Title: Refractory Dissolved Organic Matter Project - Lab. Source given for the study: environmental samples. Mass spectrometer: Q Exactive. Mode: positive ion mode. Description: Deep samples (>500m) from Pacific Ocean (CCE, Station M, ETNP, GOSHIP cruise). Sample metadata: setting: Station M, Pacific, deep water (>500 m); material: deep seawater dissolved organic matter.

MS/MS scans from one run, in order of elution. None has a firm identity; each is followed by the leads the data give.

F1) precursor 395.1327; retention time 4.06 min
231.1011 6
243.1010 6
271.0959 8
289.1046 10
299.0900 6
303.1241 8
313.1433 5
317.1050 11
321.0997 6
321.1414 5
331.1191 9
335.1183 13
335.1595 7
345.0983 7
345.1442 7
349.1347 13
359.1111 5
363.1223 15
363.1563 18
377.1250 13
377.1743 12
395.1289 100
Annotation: Neutral losses: 2 H2O to 359.1111. No formula scored well. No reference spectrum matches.

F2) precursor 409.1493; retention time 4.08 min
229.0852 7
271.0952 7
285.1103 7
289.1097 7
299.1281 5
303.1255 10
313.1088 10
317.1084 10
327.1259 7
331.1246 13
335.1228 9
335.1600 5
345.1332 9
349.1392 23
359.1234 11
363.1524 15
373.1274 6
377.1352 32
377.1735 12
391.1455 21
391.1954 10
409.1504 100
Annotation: Neutral losses: 2 H2O to 373.1274, CH2O2 + H2O to 345.1332, C6H12O6 to 229.0852. No formula scored well. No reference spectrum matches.

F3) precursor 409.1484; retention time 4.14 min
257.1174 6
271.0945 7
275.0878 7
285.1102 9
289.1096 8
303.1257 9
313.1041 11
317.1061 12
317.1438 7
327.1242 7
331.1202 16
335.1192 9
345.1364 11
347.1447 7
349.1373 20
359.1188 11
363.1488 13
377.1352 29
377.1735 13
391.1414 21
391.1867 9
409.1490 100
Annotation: Ion formula probably C20H25O9+.

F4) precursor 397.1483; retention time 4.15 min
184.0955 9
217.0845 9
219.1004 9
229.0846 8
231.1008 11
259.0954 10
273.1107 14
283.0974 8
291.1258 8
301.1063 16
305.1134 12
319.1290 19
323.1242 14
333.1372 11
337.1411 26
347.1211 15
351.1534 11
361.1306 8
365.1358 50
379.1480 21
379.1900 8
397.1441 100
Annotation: Neutral losses: C6H12O6 to 217.0845. No formula scored well. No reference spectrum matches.

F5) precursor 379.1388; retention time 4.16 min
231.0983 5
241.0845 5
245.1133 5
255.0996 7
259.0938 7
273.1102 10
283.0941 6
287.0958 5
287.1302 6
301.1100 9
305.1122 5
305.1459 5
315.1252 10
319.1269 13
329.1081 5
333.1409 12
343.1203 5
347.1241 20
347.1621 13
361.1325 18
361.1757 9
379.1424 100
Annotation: No formula scored well. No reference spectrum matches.

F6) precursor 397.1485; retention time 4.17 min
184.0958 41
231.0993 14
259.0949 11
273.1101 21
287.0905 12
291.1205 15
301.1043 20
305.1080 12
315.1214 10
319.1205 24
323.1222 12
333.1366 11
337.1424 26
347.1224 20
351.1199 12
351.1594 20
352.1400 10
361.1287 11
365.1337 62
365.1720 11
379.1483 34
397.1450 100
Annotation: Likely metal adduct ion. This scan alone may not settle the call. Estimated probability 0.69.

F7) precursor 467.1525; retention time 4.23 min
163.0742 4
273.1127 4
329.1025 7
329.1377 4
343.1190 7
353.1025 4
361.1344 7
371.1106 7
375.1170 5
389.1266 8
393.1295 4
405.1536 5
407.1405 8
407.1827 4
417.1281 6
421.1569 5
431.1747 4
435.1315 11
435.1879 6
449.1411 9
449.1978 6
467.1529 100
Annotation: Neutral losses: H2O to 449.1411, HCl to 431.1747. No formula scored well. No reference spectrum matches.

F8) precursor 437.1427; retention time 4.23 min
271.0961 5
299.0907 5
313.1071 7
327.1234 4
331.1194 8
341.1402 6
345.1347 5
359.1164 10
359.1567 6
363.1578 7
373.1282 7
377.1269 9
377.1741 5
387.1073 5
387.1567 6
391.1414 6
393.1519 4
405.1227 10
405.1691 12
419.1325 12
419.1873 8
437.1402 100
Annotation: Ion formula probably C21H25O10+.

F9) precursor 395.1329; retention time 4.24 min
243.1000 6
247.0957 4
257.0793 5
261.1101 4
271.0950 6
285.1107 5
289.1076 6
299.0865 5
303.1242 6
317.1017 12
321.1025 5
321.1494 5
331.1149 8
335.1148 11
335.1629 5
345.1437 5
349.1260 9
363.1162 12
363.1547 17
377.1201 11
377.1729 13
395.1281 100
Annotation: Neutral losses: CH2O2 to 349.1260. No formula scored well. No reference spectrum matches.

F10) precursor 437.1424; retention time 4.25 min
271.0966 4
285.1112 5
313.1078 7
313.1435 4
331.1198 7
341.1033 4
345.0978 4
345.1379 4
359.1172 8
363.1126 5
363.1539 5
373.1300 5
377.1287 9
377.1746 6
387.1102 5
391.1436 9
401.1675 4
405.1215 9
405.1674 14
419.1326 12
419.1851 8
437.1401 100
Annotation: Ion formula probably C21H25O10+.

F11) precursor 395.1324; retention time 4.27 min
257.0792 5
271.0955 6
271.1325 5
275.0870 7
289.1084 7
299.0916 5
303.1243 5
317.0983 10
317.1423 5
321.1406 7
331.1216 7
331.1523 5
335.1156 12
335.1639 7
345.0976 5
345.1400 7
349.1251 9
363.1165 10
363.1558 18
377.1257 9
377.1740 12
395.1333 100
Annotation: Ion formula probably C19H23O9+. This scan alone may not settle the call.

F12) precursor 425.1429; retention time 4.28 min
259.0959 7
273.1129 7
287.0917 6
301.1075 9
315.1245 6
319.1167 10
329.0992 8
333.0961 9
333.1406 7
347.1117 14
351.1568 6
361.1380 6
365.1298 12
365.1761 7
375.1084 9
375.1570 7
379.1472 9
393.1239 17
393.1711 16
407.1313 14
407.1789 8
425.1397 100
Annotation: Ion formula probably C20H25O10+. This scan alone may not settle the call.

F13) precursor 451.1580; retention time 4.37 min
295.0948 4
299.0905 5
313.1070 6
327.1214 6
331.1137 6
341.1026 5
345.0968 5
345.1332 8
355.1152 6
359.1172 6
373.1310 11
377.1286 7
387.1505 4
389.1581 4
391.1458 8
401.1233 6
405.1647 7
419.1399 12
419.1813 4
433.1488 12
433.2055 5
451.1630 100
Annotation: No formula scored well. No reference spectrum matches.

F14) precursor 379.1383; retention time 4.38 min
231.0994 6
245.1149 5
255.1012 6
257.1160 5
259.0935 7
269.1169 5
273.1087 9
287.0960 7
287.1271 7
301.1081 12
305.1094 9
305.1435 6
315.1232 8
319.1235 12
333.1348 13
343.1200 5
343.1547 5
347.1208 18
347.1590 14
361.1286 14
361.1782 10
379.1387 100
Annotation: Ion formula C19H23O8+; adduct and structure open. This scan alone may not settle the call.

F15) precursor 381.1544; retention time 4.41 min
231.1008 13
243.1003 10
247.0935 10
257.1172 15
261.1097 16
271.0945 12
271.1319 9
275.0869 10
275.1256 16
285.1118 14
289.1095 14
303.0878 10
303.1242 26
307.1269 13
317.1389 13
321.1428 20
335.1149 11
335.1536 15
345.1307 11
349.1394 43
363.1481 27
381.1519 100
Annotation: Likely formula C19H24O8 ([M+H]+, ion C19H25O8+).

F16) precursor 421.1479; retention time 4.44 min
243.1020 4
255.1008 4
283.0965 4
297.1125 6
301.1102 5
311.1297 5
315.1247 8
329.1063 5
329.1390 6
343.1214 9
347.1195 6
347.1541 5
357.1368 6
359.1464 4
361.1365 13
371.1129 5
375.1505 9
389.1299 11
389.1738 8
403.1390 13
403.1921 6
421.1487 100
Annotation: Ion formula C21H25O9+; adduct and structure open. This scan alone may not settle the call.

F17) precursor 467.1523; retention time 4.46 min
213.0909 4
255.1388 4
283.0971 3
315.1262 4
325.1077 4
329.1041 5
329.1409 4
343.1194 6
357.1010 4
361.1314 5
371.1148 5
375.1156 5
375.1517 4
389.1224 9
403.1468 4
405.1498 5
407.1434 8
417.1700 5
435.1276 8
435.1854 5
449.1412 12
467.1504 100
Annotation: Neutral losses: H2O to 449.1412. Candidate ion formulas, none certain: C27H23N4O2S+, score 0.35. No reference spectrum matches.

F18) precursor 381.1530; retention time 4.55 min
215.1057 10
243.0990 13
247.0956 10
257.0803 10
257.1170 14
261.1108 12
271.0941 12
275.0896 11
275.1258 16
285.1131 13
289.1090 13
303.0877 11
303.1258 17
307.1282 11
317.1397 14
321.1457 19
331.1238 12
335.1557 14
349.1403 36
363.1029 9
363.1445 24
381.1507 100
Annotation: Likely formula C19H24O8 ([M+H]+, ion C19H25O8+).

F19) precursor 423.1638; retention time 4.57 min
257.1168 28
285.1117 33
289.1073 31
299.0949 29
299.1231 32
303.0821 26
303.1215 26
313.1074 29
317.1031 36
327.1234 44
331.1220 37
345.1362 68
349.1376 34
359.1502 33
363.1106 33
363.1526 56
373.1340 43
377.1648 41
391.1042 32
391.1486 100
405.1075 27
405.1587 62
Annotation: No formula scored well. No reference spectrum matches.

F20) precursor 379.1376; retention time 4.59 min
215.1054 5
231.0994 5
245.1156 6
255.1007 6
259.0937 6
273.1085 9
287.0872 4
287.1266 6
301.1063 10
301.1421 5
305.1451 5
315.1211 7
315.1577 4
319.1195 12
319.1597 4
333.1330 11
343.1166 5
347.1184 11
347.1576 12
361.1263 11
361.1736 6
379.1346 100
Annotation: Ion formula C19H23O8+; adduct and structure open.

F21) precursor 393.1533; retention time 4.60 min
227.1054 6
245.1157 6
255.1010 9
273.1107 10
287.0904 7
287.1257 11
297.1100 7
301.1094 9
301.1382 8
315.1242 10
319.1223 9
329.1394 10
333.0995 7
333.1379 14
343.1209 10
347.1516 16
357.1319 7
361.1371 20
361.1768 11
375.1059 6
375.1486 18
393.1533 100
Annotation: Ion formula probably C20H25O8+.

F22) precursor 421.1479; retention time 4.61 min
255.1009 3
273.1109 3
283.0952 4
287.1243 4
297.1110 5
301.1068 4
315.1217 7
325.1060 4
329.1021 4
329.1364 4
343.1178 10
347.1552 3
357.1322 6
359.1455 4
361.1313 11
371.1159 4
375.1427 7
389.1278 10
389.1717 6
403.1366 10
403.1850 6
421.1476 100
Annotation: Ion formula C21H25O9+; adduct and structure open.
